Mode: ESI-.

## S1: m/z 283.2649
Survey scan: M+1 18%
97.0173[1]  98.0011[1]  239.2017[4][C15H27O2- (loss of C3H8)]  283.2649[100][C18H35O2- precursor]
Annotation: C18H35O2-; most likely C18H36O2 as [M-H]-. No structure assigned. Class: Fatty Acyls. Estimated probability 0.98. RT 12.9 min. Energy setting: 40.
Chance of each structure for C18H36O2 [M-H]-: 0.13 stearic acid, CCCCCCCCCCCCCCCCCC(=O)O | 0.03 7-methyl-2-(3-methylhexyl)decanoic acid, CCCC(C)CCCCC(CCC(C)CCC)C(=O)O | 0.84 not listed

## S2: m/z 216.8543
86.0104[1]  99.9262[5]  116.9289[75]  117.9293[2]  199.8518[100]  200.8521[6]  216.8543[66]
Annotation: Reads as inorganic or metal-containing ion. Estimated probability 0.80. RT 12.8 min. Energy setting: 40.

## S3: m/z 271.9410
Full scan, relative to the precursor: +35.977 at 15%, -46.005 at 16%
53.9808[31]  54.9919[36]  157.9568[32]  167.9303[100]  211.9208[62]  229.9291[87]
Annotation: Reads as inorganic or metal-containing ion. Estimated probability 0.80. RT 12.8 min. Energy setting: 40.

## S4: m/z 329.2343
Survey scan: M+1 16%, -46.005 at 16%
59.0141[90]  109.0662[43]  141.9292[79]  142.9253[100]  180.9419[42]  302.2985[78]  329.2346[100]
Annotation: Ion formula probably C18H33O5-. A better scan would help confirm this. Much of the strong signal is not assigned to this ion. RT 12.8 min. Energy setting: 40.

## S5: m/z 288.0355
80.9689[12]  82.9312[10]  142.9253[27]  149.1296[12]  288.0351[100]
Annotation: Reads as inorganic or metal-containing ion. Estimated probability 0.65. RT 12.8 min. Energy setting: 40.

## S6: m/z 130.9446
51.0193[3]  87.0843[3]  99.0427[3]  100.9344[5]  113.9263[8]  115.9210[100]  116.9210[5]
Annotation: Reads as inorganic or metal-containing ion. Estimated probability 0.80. RT 12.7 min. Energy setting: 40.

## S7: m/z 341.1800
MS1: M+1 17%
99.0408[3]  139.1529[4]  153.8758[4]  172.8876[4]  183.0127[41][C8H7O3S-]  302.3059[4]  341.1801[100][C18H29O4S- precursor]
Annotation: Ion formula probably C18H29O4S-. A better scan would help confirm this. Estimated probability 0.70. RT 12.9 min. Energy setting: 40.

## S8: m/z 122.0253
65.3520[21]  66.0352[18][C4H4N- (loss of C2O2)]  77.8291[17]  94.0302[100][C5H4NO- (loss of CO)]  103.7927[15]  122.0250[91][C6H4NO2- precursor]
Annotation: C6H4NO2-; most likely C6H5NO2 as [M-H]-. No structure assigned. Estimated probability 0.99. RT 12.8 min. Energy setting: 40.
Chance of each structure for C6H5NO2 [M-H]-: 0.12 1H-pyrrole-2,5-dicarbaldehyde, O=Cc1ccc(C=O)[nH]1 | 0.06 1H-pyrrole-2,4-dicarbaldehyde, O=Cc1c[nH]c(C=O)c1 | 0.82 not listed

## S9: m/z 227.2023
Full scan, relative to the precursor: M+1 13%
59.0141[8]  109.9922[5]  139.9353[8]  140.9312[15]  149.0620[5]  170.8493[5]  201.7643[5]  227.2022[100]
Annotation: C14H27O2-; most likely C14H28O2 as [M-H]-. No structure assigned. RT 12.8 min. Energy setting: 40.

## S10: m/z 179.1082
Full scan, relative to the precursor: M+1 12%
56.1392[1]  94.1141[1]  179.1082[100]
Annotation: Ion formula C11H15O2-; adduct and structure open. A better scan would help confirm this. RT 12.9 min. Energy setting: 40.

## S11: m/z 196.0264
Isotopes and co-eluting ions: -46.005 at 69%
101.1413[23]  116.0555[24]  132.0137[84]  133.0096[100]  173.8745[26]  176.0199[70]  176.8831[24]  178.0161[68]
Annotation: Losses from the precursor: H2O to 178.0161, HF to 176.0199. RT 12.8 min. Energy setting: 40.

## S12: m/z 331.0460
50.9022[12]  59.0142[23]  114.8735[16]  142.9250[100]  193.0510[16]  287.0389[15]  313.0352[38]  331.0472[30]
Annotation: Reads as inorganic or metal-containing ion. A better scan would help confirm this. Estimated probability 0.78. RT 12.7 min. Energy setting: 40.

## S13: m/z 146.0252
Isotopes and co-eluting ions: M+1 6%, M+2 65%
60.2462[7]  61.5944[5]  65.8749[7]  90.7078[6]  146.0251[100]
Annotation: Ion formula probably C8H4NO2-. A better scan would help confirm this. RT 12.9 min. Energy setting: 40.

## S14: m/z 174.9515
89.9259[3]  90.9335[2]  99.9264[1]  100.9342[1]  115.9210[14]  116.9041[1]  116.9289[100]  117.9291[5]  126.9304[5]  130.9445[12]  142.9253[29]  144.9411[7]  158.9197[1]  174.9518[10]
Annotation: Reads as inorganic or metal-containing ion. Estimated probability 0.80. RT 12.7 min. Energy setting: 40.

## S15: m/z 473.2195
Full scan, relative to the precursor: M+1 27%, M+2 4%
59.0141[100][C2H3O2-]  87.4189[9]  133.3482[9]
Annotation: Ion formula probably C26H33O8-. A better scan would help confirm this. Estimated probability 0.82. RT 12.8 min. Energy setting: 40.

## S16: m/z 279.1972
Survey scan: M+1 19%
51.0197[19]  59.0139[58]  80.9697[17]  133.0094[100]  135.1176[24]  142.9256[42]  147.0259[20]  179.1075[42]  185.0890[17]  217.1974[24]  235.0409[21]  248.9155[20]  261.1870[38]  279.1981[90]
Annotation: Ion formula C17H27O3-; adduct and structure open. RT 12.8 min. Energy setting: 40.

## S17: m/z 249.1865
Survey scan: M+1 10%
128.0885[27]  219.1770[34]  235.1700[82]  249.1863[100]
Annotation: Ion formula C16H25O2-; adduct and structure open. RT 12.8 min. Energy setting: 40.

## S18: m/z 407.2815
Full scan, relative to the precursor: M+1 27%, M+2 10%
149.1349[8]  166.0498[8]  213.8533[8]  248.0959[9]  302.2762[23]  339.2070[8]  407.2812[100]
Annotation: Ion formula probably C24H39O5-. RT 12.8 min. Energy setting: 40.

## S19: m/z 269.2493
225.1863[18][C14H25O2- (loss of C3H8)]  257.7546[12]  269.2498[100][C17H33O2- precursor]
Annotation: Ion formula C17H33O2-; adduct and structure open. A better scan would help confirm this. Estimated probability 0.93. The spectrum may be mixed. RT 12.7 min. Energy setting: 40.

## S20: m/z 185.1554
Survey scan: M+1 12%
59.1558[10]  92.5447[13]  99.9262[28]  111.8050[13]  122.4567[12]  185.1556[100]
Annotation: Ion formula C11H21O2-; adduct and structure open. A better scan would help confirm this. RT 12.8 min. Energy setting: 40.

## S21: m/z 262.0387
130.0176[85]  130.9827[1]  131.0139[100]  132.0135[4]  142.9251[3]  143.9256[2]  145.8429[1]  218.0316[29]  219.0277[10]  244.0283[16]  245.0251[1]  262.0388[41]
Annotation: Reads as metal adduct ion. Estimated probability 0.60. RT 12.7 min. Energy setting: 40.

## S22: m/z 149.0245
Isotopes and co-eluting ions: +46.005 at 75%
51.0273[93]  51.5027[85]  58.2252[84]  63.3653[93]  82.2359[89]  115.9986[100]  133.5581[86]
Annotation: Ion formula probably C8H5O3-. A better scan would help confirm this. Much of the strong signal is not assigned to this ion. RT 12.7 min. Energy setting: 40.

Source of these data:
Source: Mus musculus
Acquired on: Thermo Q Exactive HF hybrid Orbitrap
This injection: genotype: wild type; strain: FVB129 (wild-type control for FMR1); material: anterior cingulate cortex; sample source: Anterior Cingulate Cortex; treatment: WT; chromatography: Reversed phase; Thermo Hypersil GOLD aQ (100 x 2.1mm,1.9um)
Project: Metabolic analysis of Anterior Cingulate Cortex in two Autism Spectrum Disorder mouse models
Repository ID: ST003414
